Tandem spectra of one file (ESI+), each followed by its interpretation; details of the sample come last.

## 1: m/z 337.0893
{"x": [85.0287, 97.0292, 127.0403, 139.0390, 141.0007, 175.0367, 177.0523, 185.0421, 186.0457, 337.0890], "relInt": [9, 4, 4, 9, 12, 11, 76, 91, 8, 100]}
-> C14H18NaO8+; most likely C14H18O8 as [M+Na]+. No structure assigned. Estimated probability 0.89. Elutes at 0.8 min.
Annotated peaks: 337.0890 = C14H18NaO8+ precursor; 185.0421 = C6H10NaO5+; 177.0523 = C8H10NaO3+; 175.0367 = C8H8NaO3+; 139.0390 = C7H7O3+; 97.0292 = C5H5O2+; 85.0287 = C4H5O2+

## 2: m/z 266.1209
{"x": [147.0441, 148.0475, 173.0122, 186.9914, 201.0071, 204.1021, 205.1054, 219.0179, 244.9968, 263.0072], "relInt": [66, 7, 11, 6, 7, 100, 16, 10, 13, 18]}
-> Formula candidates: C14H20NO2S+ (score 0.44, explains 42%). Elutes at 0.7 min.

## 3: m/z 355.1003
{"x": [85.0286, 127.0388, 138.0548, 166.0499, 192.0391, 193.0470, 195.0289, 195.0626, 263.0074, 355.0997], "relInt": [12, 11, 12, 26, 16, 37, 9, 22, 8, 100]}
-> C14H20NaO9+; most likely C14H20O9 as [M+Na]+. No structure assigned. Estimated probability 0.82. Elutes at 0.7 min.
Annotated peaks: 355.0997 = C14H20NaO9+ precursor; 195.0626 = C8H12NaO4+; 195.0289 = C9H7O5+; 193.0470 = C8H10NaO4+; 192.0391 = C8H9NaO4+•; 127.0388 = C6H7O3+; 85.0286 = C4H5O2+

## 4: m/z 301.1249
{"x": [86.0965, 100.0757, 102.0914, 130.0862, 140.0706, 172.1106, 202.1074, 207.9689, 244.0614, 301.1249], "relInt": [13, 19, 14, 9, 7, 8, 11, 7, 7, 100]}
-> Low-mass fragments fit 86.0965 C5H12N+. Commonly read as 86.0965 (leucine or isoleucine immonium), though other structures fit. Elutes at 0.6 min.

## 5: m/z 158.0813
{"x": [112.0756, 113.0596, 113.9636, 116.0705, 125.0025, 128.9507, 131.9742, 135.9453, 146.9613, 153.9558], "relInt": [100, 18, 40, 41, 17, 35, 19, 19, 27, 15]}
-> Tentatively N-acetylproline, CC(=O)N1CCCC1C(=O)O or a related isomer (C7H11NO3, [M+H]+). Much of the strong signal is not assigned to this ion. Elutes at 0.5 min.

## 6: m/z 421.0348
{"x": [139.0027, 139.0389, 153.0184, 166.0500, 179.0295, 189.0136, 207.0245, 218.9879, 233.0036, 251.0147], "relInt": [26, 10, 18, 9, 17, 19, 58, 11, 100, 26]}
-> Formula candidates: C17H13N2O9S+ (score 0.30, explains 97%). Elutes at 0.7 min.

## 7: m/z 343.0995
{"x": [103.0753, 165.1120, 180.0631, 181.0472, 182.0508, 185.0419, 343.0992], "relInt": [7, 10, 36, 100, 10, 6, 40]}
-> Best ion formula, uncertain: C13H20NaO9+. Estimated probability 0.65. Elutes at 0.5 min.
Annotated peaks: 343.0992 = C13H20NaO9+ precursor; 185.0419 = C6H10NaO5+; 181.0472 = C7H10NaO4+; 165.1120 = C7H17O4+; 103.0753 = C5H11O2+

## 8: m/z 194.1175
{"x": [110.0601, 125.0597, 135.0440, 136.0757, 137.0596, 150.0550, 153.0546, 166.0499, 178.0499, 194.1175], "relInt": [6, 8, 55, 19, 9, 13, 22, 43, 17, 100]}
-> C11H16NO2+; most likely C11H15NO2 as [M+H]+. No structure assigned. Estimated probability 0.86. Elutes at 0.7 min.
Possible structures for C11H15NO2 [M+H]+ (probability): 7% 1,3-Benzodioxolylbutanamine, CCC(N)Cc1ccc2c(c1)OCO2; 5% CNC(C)Cc1cccc(C(=O)O)c1 (in silico); 88% something else
Annotated peaks: 194.1175 = C11H16NO2+ precursor; 150.0550 = C8H8NO2+ (C3H8 lost); 137.0596 = C8H9O2+ (C3H7N lost); 136.0757 = C8H10NO+ (C3H6O lost); 135.0440 = C8H7O2+ (C3H9N lost); 125.0597 = C7H9O2+ (C4H7N lost); 110.0601 = C6H8NO+ (C5H8O lost)

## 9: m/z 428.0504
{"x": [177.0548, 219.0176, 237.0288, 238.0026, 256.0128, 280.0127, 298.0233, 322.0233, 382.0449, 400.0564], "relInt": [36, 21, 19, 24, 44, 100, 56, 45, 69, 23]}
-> Likely metal adduct ion. Estimated probability 0.63. Elutes at 0.8 min.

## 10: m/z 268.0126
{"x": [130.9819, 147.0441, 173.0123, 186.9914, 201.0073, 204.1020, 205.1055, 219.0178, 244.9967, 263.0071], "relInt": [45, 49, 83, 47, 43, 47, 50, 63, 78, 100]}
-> Unassigned. Elutes at 0.7 min.

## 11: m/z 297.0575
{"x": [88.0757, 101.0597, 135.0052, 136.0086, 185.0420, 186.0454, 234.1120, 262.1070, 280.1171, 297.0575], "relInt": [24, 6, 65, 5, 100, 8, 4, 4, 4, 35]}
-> Best ion formula, uncertain: C11H14NaO8+. Estimated probability 0.66. Elutes at 0.5 min.
Possible structures for C11H14O8 [M+Na]+ (probability): 13% O=C(OC1OC(CO)C(O)C(O)C1O)c1ccco1 (in silico); 3% Erigeroside, O=c1ccocc1OC1OC(CO)C(O)C(O)C1O; 84% something else
Annotated peaks: 297.0575 = C11H14NaO8+ precursor; 185.0420 = C6H10NaO5+; 135.0052 = C5H4NaO3+; 101.0597 = C5H9O2+

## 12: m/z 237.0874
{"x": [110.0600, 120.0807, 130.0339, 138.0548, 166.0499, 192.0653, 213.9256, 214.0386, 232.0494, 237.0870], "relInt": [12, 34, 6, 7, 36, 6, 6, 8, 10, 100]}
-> [M+H]+ of C11H12N2O4; best candidate, uncertain: Formylkynurenine, NC(CC(=O)c1ccccc1NC=O)C(=O)O. This scan alone may not settle the call. Estimated probability 0.54. Elutes at 0.6 min.
Possible structures for C11H12N2O4 [M+H]+ (probability): 54% Formylkynurenine, NC(CC(=O)c1ccccc1NC=O)C(=O)O; 3% 4-(2-aminophenyl)-2-formamido-4-oxobutanoic acid, Nc1ccccc1C(=O)CC(NC=O)C(=O)O; 43% something else
Annotated peaks: 237.0870 = C11H13N2O4+ precursor; 192.0653 = C10H10NO3+ (CH3NO lost); 166.0499 = C8H8NO3+ (C3H5NO lost); 138.0548 = C7H8NO2+ (C4H5NO2 lost); 120.0807 = C8H10N+; 110.0600 = C6H8NO+

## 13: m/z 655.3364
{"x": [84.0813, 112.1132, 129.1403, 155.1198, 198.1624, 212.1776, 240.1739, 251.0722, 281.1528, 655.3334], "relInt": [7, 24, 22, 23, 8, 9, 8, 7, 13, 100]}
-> Best ion formula, uncertain: C34H47N4O9+. This scan alone may not settle the call. Elutes at 0.6 min.

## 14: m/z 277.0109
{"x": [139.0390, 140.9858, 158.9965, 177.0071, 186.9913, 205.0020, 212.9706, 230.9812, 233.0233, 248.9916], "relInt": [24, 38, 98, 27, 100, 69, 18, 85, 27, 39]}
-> Unknown. Elutes at 0.6 min.

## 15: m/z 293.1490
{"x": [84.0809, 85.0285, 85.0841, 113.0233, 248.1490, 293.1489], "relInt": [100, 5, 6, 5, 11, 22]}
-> Best ion formula, uncertain: C15H21N2O4+. Estimated probability 0.52. Elutes at 0.6 min.
Annotated peaks: 293.1489 = C15H21N2O4+ precursor; 113.0233 = C5H5O3+; 85.0285 = C4H5O2+; 84.0809 = C5H10N+

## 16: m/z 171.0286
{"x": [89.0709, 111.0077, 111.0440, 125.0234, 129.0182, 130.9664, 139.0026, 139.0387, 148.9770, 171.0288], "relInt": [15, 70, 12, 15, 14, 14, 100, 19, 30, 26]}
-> C7H7O5+; most likely C7H6O5 as [M+H]+. No structure assigned. Estimated probability 0.83. Elutes at 0.6 min.
Possible structures for C7H6O5 [M+H]+ (probability): 35% methyl 2-(2,5-dioxofuran-3-yl)acetate, COC(=O)CC1=CC(=O)OC1=O; 65% something else
Annotated peaks: 171.0288 = C7H7O5+ precursor; 129.0182 = C5H5O4+ (C2H2O lost); 125.0234 = C6H5O3+ (CH2O2 lost); 111.0077 = C5H3O3+ (C2H4O2 lost)

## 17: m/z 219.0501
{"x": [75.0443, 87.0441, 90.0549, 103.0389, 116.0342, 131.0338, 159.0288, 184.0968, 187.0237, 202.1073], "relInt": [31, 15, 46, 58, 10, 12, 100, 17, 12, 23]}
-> C8H11O7+; most likely C8H10O7 as [M+H]+. No structure assigned. This scan alone may not settle the call. Estimated probability 0.72. Elutes at 0.7 min.
Annotated peaks: 187.0237 = C7H7O6+ (CH4O lost); 159.0288 = C6H7O5+ (C2H4O2 lost); 131.0338 = C5H7O4+ (C3H4O3 lost); 103.0389 = C4H7O3+; 87.0441 = C4H7O2+; 75.0443 = C3H7O2+

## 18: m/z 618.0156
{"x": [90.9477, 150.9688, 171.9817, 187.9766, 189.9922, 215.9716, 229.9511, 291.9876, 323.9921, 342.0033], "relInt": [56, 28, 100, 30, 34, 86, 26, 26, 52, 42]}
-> Likely inorganic or metal-containing ion. Estimated probability 0.80. Elutes at 0.7 min.

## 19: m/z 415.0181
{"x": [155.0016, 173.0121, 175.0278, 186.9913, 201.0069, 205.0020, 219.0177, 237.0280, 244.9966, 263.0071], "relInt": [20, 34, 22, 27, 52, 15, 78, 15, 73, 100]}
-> Likely metal adduct ion. Estimated probability 0.69. Elutes at 0.7 min.

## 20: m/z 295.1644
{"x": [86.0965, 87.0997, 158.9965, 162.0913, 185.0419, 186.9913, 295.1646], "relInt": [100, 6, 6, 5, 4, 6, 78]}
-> Tentatively H-Leu-Tyr-OH, CC(C)CC(N)C(=O)NC(Cc1ccc(O)cc1)C(=O)O or a related isomer (C15H22N2O4, [M+H]+). This scan alone may not settle the call. Estimated probability 0.51. Elutes at 0.6 min.
Possible structures for C15H22N2O4 [M+H]+ (probability): 11% H-Leu-Tyr-OH, CC(C)CC(N)C(=O)NC(Cc1ccc(O)cc1)C(=O)O; 8% Ile-Tyr, CCC(C)C(N)C(=O)NC(Cc1ccc(O)cc1)C(=O)O; 81% something else
Annotated peaks: 295.1646 = C15H23N2O4+ precursor; 162.0913 = C10H12NO+; 86.0965 = C5H12N+

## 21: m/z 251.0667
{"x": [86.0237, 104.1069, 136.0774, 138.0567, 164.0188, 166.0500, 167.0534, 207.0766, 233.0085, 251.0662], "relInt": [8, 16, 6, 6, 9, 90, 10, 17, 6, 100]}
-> Mass differences fit CO2 to 207.0766. Low-mass fragments fit 86.0237 C3H4NO2+. Formula candidates: C11H11N2O5+ (score 0.39, explains 47%). Elutes at 0.6 min.

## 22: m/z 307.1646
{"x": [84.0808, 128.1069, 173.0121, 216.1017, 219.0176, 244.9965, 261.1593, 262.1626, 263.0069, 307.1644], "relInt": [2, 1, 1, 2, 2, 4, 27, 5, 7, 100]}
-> Reads as calcium adduct ion (CaC10H27N4O4+). Estimated probability 0.60. Elutes at 0.7 min.

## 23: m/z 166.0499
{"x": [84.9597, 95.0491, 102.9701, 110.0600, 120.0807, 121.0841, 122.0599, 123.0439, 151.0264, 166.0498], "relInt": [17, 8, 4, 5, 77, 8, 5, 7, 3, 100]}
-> Best ion formula, uncertain: C8H8NO3+. This scan alone may not settle the call. Elutes at 0.6 min.

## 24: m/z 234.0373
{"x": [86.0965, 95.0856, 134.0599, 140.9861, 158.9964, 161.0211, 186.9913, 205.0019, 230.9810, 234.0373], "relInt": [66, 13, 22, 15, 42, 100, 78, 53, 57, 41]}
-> The ion is C9H9NNaO5+. Another ion of the same compound would help confirm this. Much of the strong signal is not assigned to this ion. Elutes at 0.7 min.

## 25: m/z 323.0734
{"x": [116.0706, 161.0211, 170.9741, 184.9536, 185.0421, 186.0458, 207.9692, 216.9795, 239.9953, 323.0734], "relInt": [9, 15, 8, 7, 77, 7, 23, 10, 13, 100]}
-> C13H16NaO8+; most likely C13H16O8 as [M+Na]+. No structure assigned. Estimated probability 0.72. Elutes at 0.7 min.
Annotated peaks: 323.0734 = C13H16NaO8+ precursor; 185.0421 = C6H10NaO5+; 161.0211 = C7H6NaO3+

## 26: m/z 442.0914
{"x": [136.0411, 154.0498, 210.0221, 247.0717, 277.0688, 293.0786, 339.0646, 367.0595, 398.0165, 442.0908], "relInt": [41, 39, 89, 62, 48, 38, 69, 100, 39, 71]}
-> Mass differences fit C2H5NO2 to 367.0595. Formula candidates: C17H20N3O9S+ (score 0.34, explains 86%). Elutes at 0.7 min.

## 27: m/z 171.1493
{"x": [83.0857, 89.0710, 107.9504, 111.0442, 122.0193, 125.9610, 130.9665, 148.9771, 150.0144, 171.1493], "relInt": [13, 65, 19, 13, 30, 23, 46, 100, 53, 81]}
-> Best ion formula, uncertain: C9H19N2O+. Much of the strong signal is not assigned to this ion. Elutes at 0.8 min.

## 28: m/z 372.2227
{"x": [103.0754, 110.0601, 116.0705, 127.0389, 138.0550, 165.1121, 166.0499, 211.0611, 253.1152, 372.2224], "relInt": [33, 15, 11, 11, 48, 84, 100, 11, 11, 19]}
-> Low-mass fragments fit 116.0705 C5H10NO2+. Elutes at 0.6 min.

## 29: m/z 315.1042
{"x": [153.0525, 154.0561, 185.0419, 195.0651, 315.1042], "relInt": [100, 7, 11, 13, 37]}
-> Best ion formula, uncertain: C12H20NaO8+. This scan alone may not settle the call. Estimated probability 0.74. Elutes at 0.6 min.
Annotated peaks: 315.1042 = C12H20NaO8+ precursor; 195.0651 = C10H11O4+; 185.0419 = C6H10NaO5+; 153.0525 = C6H10NaO3+

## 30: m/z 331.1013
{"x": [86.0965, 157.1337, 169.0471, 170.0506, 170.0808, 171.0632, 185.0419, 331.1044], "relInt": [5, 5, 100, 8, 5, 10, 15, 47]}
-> C12H20NaO9+; most likely C12H20O9 as [M+Na]+. No structure assigned. Estimated probability 0.86. Elutes at 0.6 min.
Annotated peaks: 185.0419 = C6H10NaO5+; 171.0632 = C6H12NaO4+; 169.0471 = C6H10NaO4+

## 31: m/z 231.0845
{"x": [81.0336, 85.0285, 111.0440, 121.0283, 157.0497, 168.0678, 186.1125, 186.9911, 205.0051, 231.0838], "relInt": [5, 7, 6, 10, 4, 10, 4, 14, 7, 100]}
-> Low-mass fragments fit 85.0285 C4H5O2+. Elutes at 0.5 min.

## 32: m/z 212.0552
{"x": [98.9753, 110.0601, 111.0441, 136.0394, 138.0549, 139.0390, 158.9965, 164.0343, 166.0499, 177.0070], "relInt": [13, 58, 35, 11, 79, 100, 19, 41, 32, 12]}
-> [M+H]+ of C9H9NO5, probably DIMBOA, COc1ccc2c(c1)OC(O)C(=O)N2O. Estimated probability 0.72. Elutes at 0.7 min.
Possible structures for C9H9NO5 [M+H]+ (probability): 72% DIMBOA, COc1ccc2c(c1)OC(O)C(=O)N2O; 3% 2,5-dihydroxy-7-methoxy-4H-1,4-benzoxazin-3-one, COc1cc(O)c2c(c1)OC(O)C(=O)N2; 25% something else
Annotated peaks: 166.0499 = C8H8NO3+ (CH2O2 lost); 164.0343 = C8H6NO3+ (CH4O2 lost); 139.0390 = C7H7O3+ (C2H3NO2 lost); 138.0549 = C7H8NO2+ (C2H2O3 lost); 136.0394 = C7H6NO2+ (C2H4O3 lost); 111.0441 = C6H7O2+; 110.0601 = C6H8NO+

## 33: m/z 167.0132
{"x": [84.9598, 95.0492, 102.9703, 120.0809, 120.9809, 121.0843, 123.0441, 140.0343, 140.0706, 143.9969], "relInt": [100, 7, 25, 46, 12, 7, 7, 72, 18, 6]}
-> Reads as calcium adduct ion (CaC5H7N2O2+). Estimated probability 0.86. Elutes at 0.8 min.

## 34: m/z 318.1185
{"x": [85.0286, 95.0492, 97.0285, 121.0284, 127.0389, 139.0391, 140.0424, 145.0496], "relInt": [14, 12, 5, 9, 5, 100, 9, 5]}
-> Tentatively Benzoic acid + 1O, O-Hex, O=C(O)c1ccc(OC2OC(CO)C(O)C(O)C2O)cc1 or a related isomer (C13H16O8, [M+NH4]+). Likely class: Organooxygen compounds. Estimated probability 0.62. Elutes at 0.8 min.
Possible structures for C13H16O8 [M+NH4]+ (probability): 14% Benzoic acid + 1O, O-Hex, O=C(O)c1ccc(OC2OC(CO)C(O)C(O)C2O)cc1; 4% glucosyl salicylate, O=C(OC1OC(CO)C(O)C(O)C1O)c1ccccc1O; 4% 1-(4-Hydroxybenzoyl)glucose, O=C(OC1OC(CO)C(O)C(O)C1O)c1ccc(O)cc1; 78% something else
Annotated peaks: 145.0496 = C6H9O4+; 139.0391 = C7H7O3+; 127.0389 = C6H7O3+; 121.0284 = C7H5O2+; 97.0285 = C5H5O2+; 95.0492 = C6H7O+; 85.0286 = C4H5O2+

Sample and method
Sample origin: Zea mays with Bacillus subtilis
Acquired on: Q-Exactive
Preparation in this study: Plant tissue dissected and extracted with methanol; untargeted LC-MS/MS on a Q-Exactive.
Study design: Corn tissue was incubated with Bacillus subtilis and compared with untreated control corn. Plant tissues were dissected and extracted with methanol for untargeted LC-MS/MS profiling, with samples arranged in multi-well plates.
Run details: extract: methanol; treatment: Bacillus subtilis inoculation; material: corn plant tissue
Project: Corn-Bacillus Interaction V
Accession: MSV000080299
